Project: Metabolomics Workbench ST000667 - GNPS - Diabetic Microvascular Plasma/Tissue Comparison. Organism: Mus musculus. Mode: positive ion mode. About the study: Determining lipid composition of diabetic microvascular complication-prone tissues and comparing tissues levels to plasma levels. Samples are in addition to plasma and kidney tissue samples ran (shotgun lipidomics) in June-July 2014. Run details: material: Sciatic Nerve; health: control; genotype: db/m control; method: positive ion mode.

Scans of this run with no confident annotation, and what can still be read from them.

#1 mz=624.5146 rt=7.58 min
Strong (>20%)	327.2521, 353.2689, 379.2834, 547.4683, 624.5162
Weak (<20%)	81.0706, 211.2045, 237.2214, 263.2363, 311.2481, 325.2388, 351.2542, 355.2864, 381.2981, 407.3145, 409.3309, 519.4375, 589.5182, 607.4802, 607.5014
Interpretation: C37H70NO6+; most likely C37H66O6 as [M+NH4]+. No structure assigned. Class: Glycerolipids.
Peak assignments: 624.5162 = C37H70NO6+ precursor; 519.4375 = C33H59O4+; 409.3309 = C25H45O4+; 407.3145 = C25H43O4+; 381.2981 = C23H41O4+; 379.2834 = C23H39O4+; 353.2689 = C21H37O4+; 351.2542 = C21H35O4+; 327.2521 = C19H35O4+; 325.2388 = C19H33O4+; 263.2363 = C18H31O+; 211.2045 = C14H27O+

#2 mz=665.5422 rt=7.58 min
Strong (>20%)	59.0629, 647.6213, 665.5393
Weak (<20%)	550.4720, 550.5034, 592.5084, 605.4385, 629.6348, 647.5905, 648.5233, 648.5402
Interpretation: Likely inorganic or metal-containing ion.

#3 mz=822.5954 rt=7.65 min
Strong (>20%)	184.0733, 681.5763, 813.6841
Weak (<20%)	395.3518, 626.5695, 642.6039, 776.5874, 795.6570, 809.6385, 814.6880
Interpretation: Tentative composition C47H85NO8P+. Class: Glycerophospholipids.
Peak assignments: 642.6039 = C39H80NO5+; 395.3518 = C25H47O3+; 184.0733 = C5H15NO4P+

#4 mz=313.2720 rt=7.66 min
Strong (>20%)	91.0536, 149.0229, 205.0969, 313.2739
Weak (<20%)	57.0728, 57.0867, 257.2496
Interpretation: Tentative composition C19H37O3+.

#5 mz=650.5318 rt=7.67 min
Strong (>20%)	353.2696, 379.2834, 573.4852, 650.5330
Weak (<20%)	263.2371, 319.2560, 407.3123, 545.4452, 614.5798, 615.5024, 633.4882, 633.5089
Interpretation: Tentative composition C39H72NO6+.
Peak assignments: 650.5330 = C39H72NO6+ precursor; 633.5089 = C39H69O6+; 573.4852 = C37H65O4+; 379.2834 = C23H39O4+; 353.2696 = C21H37O4+; 263.2371 = C18H31O+

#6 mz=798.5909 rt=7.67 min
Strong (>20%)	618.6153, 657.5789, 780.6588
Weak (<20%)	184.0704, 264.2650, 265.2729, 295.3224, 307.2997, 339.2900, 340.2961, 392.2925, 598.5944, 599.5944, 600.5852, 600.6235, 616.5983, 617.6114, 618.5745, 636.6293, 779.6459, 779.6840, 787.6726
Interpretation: The ion is C45H85NO8P+. Class: Glycerophospholipids.
Peak assignments: 657.5789 = C43H77O4+; 618.6153 = C41H80NO2+; 599.5944 = C38H79O4+; 339.2900 = C21H39O3+; 307.2997 = C21H39O+

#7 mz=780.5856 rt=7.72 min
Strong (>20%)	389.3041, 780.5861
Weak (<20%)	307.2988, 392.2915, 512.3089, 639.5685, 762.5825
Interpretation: A weak lead: PE O-40:5, C45H82NO7P, [M+H]+.
Peak assignments: 780.5861 = C45H83NO7P+ precursor; 762.5825 = C45H81NO6P+; 639.5685 = C43H75O3+; 392.2915 = C20H43NO4P+; 389.3041 = C25H41O3+

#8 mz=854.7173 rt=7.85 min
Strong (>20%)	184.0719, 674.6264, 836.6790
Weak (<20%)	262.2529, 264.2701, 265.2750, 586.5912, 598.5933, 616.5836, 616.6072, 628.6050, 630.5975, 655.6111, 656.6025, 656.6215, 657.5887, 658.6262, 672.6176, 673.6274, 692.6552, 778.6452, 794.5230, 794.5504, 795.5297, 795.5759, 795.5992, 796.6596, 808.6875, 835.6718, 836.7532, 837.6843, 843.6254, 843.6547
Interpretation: Tentative composition C54H96NO6+.

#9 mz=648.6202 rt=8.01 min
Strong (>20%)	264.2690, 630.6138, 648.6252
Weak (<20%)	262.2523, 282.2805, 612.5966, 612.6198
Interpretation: The ion is C42H82NO3+.

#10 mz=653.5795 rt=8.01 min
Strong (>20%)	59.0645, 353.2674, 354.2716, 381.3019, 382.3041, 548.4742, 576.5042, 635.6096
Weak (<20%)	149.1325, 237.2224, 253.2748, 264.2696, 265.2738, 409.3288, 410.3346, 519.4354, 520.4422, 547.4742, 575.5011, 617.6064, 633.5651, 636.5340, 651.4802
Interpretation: The ion is C42H78NaO3+. This ion alone may not settle the call.

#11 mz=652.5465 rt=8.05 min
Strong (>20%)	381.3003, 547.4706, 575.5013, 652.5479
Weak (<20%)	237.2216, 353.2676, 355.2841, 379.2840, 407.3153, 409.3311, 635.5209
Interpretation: Tentative composition C39H74NO6+.
Peak assignments: 652.5479 = C39H74NO6+ precursor; 575.5013 = C37H67O4+; 547.4706 = C35H63O4+; 381.3003 = C23H41O4+; 379.2840 = C23H39O4+; 355.2841 = C21H39O4+; 353.2676 = C21H37O4+

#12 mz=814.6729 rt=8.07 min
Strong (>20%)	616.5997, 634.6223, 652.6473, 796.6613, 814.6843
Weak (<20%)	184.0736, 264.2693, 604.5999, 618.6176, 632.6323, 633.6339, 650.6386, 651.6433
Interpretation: Probably HexCer 41:1;O3, C47H91NO9, as [M+H]+.
Peak assignments: 814.6843 = C47H92NO9+ precursor; 796.6613 = C47H90NO8+; 651.6433 = C46H83O+; 633.6339 = C46H81+; 632.6323 = C42H82NO2+; 616.5997 = C41H78NO2+; 604.5999 = C40H78NO2+; 264.2693 = C18H34N+

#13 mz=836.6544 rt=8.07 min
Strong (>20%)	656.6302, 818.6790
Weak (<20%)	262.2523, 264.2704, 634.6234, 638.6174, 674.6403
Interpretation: Tentative composition C47H91NNaO9+. This ion alone may not settle the call.

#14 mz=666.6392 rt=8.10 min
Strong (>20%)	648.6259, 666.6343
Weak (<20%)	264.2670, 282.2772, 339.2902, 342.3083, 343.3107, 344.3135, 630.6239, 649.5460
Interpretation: Tentative formulas, best first: C42H84NO4+ (46% of fragment height). If right, neutral C42H83NO4, [M+H]+. If C42H84NO4+: peaks explained: 648.6259 C42H82NO3+, 339.2902 C21H39O3+, 264.2670 C18H34N+. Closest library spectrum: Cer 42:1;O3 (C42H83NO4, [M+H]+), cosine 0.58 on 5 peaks; too weak to name it.

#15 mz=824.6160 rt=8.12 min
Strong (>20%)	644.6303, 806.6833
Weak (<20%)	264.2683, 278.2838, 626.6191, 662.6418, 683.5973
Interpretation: Tentative composition C47H87NO8P+.

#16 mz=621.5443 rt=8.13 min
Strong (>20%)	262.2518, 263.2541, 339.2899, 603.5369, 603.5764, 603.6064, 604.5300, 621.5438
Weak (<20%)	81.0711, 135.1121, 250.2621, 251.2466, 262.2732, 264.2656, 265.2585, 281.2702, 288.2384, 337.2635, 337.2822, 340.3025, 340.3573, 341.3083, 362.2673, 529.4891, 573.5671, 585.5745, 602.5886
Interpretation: Tentative composition C39H73O5+.
